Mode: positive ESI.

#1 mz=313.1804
69.0340 : 4 C4H5O+; 81.0338 : 7 C5H5O+; 81.0702 : 8 C6H9+; 83.0495 : 5 C5H7O+; 85.0286 : 5 C4H5O2+; 97.0648 : 9 C6H9O+; 97.1014 : 8 C7H13+; 107.0493 : 30 C7H7O+; 107.0857 : 6 C8H11+; 125.0598 : 20 C7H9O2+; 125.0962 : 12 C8H13O+; 133.0650 : 7 C9H9O+; 137.0598 : 82 C8H9O2+; 147.0804 : 7 C10H11O+; 151.0391 : 100 C8H7O3+; 151.0744 : 5; 169.0493 : 7; 169.0862 : 7 C9H13O3+; 187.1115 : 6 C13H15O+; 189.1121 : 9; 189.1277 : 10 C13H17O+; 295.2385 : 14
Ion formula probably C20H25O3+. Observed at 205 s.

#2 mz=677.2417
79.0543 : 5 C6H7+; 81.0336 : 7 C5H5O+; 83.0491 : 6 C5H7O+; 91.9018 : 5; 91.9070 : 4; 95.0492 : 4 C6H7O+; 125.0211 : 9 C4H6NaO3+; 141.0520 : 6 C5H10NaO3+; 153.0528 : 5 C6H10NaO3+; 169.0474 : 24 C6H10NaO4+; 175.0367 : 45 C8H8NaO3+; 183.0259 : 4 C6H8NaO5+; 213.0731 : 26 C8H14NaO5+; 255.0838 : 10 C10H16NaO6+; 285.0948 : 3 C11H18NaO7+; 297.0960 : 4; 305.1350 : 5; 313.1250 : 4 C13H22NaO7+; 341.1217 : 10 C14H22NaO8+; 357.1149 : 21 C14H22NaO9+; 395.2029 : 4; 677.2422 : 100 precursor
Ion formula probably C31H42NaO15+. Observed at 176 s.

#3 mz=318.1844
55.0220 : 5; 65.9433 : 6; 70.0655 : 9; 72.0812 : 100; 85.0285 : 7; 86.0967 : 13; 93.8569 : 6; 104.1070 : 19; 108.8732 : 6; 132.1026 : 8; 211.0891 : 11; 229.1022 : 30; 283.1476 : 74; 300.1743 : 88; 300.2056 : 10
Tentative formulas, best first: C22H24NO+ (score 0.77, explains 67%); C14H28N3O3S+ (score 0.23, explains 67%). The first would be C22H23NO as [M+H]+. If C22H24NO+: assigned ions: 300.1743 C22H22N+, 283.1476 C22H19+, 229.1022 C18H13+, 104.1070 C5H14NO+, 86.0967 C5H12N+, 72.0812 C4H10N+, 70.0655 C4H8N+. Neutral losses: H2O to 300.1743, H2O + NH3 to 283.1476. Observed at 50 s.

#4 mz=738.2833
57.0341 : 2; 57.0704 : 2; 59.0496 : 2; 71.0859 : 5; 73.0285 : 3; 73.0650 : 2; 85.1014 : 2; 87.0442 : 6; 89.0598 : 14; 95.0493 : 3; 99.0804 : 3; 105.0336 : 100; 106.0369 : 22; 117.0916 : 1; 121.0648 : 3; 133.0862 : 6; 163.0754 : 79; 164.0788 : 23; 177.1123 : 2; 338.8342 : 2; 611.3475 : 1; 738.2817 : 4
Fragments with one fitting formula: 133.0862 C6H13O3+, 89.0598 C4H9O2+, 87.0442 C4H7O2+. Observed at 324 s.

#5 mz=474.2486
69.0703 : 8 C5H9+; 81.0702 : 14 C6H9+; 91.0542 : 13 C7H7+; 93.0699 : 10 C7H9+; 95.0856 : 11 C7H11+; 105.0336 : 79 C7H5O+; 105.0702 : 8 C8H9+; 107.0856 : 10 C8H11+; 109.1013 : 10 C8H13+; 117.0703 : 8 C9H9+; 127.1119 : 8 C8H15O+; 129.0704 : 14 C10H9+; 131.0857 : 14 C10H11+; 145.0648 : 9 C10H9O+; 145.1013 : 10 C11H13+; 149.0599 : 100 C9H9O2+; 154.0863 : 8 C8H12NO2+; 183.1169 : 15 C14H15+; 211.1127 : 10 C15H15O+; 247.1326 : 44 C15H19O3+; 265.1436 : 64 C15H21O4+; 291.1595 : 87 C17H23O4+
Likely formula C26H32O7 ([M+NH4]+, ion C26H36NO7+). Observed at 320 s.

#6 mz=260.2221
60.0813 : 6 C3H10N+; 69.0703 : 2 C5H9+; 71.0859 : 1; 83.0494 : 1; 84.0810 : 1; 85.0286 : 37 C4H5O2+; 93.0699 : 1; 95.0857 : 2 C7H11+; 99.0441 : 1; 99.0803 : 2 C6H11O+; 104.1071 : 1; 139.1114 : 1; 144.1022 : 1; 157.1225 : 1; 179.1069 : 1; 183.1018 : 2; 201.1119 : 4; 207.1016 : 3; 243.1230 : 2; 244.0966 : 2; 245.1052 : 1; 260.2223 : 100 precursor
Ion formula probably C14H30NO3+. Observed at 156 s.

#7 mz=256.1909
91.9048 : 1; 99.0442 : 35 C5H7O2+; 141.0547 : 5 C7H9O3+; 169.1225 : 36 C10H17O2+ (loss of C4H9NO); 197.1174 : 100 C11H17O3+ (loss of C3H9N); 256.1911 : 48 precursor
Ion formula probably C14H26NO3+. Observed at 188 s.

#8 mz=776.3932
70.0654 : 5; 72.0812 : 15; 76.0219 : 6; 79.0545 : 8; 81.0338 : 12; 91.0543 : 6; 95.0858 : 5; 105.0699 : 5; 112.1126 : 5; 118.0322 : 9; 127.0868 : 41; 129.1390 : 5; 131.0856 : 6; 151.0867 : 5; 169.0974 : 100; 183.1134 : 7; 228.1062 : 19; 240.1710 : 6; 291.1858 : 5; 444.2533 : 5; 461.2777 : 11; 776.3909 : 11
Fragments with one fitting formula: 169.0974 C8H13N2O2+, 151.0867 C8H11N2O+, 131.0856 C10H11+, 127.0868 C6H11N2O+, 91.0543 C7H7+, 81.0338 C5H5O+, 79.0545 C6H7+, 72.0812 C4H10N+, 70.0654 C4H8N+. Observed at 233 s.

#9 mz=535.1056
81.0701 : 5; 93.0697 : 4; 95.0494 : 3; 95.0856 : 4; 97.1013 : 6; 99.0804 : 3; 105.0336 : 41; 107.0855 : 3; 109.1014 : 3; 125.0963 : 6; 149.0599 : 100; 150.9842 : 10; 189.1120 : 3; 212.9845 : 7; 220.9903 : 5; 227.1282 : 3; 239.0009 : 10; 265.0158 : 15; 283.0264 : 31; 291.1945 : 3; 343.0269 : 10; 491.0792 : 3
Fragments with one fitting formula: 125.0963 C8H13O+, 97.1013 C7H13+. Observed at 294 s.

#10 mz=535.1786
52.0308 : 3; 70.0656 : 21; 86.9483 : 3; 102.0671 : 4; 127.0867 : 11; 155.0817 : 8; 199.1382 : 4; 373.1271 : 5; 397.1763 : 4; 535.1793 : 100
Neutral losses: C6H10O5 to 373.1271. Fragments with one fitting formula: 155.0817 C7H11N2O2+, 127.0867 C6H11N2O+, 70.0656 C4H8N+. Observed at 132 s.

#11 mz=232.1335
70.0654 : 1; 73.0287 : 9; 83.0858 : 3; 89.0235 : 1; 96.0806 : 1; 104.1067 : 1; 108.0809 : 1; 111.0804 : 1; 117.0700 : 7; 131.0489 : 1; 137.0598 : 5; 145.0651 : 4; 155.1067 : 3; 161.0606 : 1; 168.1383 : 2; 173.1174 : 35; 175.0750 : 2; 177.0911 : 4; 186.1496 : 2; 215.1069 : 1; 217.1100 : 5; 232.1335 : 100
Ion formula probably C14H18NO2+. Observed at 132 s.

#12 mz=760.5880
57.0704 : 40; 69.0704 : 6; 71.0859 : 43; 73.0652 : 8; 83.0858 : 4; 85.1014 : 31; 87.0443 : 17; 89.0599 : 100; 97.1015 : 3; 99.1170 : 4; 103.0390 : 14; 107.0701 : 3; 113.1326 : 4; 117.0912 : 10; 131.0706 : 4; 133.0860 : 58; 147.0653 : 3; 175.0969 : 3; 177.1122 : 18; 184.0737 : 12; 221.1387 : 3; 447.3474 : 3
Fragments with one fitting formula: 133.0860 C6H13O3+, 117.0912 C6H13O2+, 103.0390 C4H7O3+, 89.0599 C4H9O2+, 87.0443 C4H7O2+, 85.1014 C6H13+, 73.0652 C4H9O+, 71.0859 C5H11+, 69.0704 C5H9+, 57.0704 C4H9+. Observed at 355 s.

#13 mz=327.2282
69.0341 : 2; 89.0598 : 6; 95.0490 : 2; 107.0857 : 3 C8H11+; 123.0443 : 2; 133.0863 : 4; 137.0598 : 11 C8H9O2+; 175.0379 : 3; 191.1540 : 6 C12H19N2+; 219.1493 : 3; 221.1110 : 4; 237.1598 : 22 C13H21N2O2+ (loss of C4H10O2); 249.1087 : 2; 267.1179 : 21; 277.0855 : 8; 283.0978 : 2; 291.2064 : 30 C17H27N2O2+ (loss of 2 H2O); 295.0966 : 3; 309.1819 : 4; 309.2173 : 60 C17H29N2O3+ (loss of H2O); 310.1218 : 9; 327.2281 : 100 precursor
Ion formula probably C17H31N2O4+. Observed at 155 s.

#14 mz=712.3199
71.0495 : 17 C4H7O+; 79.0545 : 17 C6H7+; 81.0337 : 23 C5H5O+; 83.0494 : 19 C5H7O+; 91.0544 : 9 C7H7+; 93.0703 : 11 C7H9+; 95.0493 : 9 C6H7O+; 105.0700 : 8 C8H9+; 113.0599 : 6 C6H9O2+; 127.0753 : 16 C7H11O2+; 131.0702 : 8 C6H11O3+; 131.0853 : 10 C10H11+; 137.0593 : 11 C8H9O2+; 145.0860 : 100 C7H13O3+; 151.0754 : 28 C9H11O2+; 163.0753 : 10 C10H11O2+; 177.0911 : 10 C11H13O2+; 189.0911 : 8 C12H13O2+; 287.1282 : 13 C17H19O4+; 313.1435 : 12 C19H21O4+; 331.1542 : 36 C19H23O5+; 343.1535 : 7 C20H23O5+
Ion formula probably C34H50NO15+. Observed at 208 s.

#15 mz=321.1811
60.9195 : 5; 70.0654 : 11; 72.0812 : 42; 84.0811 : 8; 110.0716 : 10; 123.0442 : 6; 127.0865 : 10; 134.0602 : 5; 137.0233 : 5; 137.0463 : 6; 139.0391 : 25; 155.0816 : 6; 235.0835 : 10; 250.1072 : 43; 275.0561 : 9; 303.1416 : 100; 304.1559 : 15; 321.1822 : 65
Neutral losses: NH3 to 304.1559. Fragments with one fitting formula: 155.0816 C7H11N2O2+, 139.0391 C7H7O3+, 127.0865 C6H11N2O+, 123.0442 C7H7O2+, 110.0716 C5H8N3+, 84.0811 C5H10N+, 72.0812 C4H10N+, 70.0654 C4H8N+. Observed at 44 s.

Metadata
Organism or sample type: Homo sapiens
Acquired on: Q Exactive
Time: day 5
Extract: methanol-water (4:1)
Material: saliva swab
Clinical group: Staphylococcus aureus device infection
Method: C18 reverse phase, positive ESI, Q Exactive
Treatment: bacteriophage therapy with antibiotics
Dataset: Bacteriophage
MassIVE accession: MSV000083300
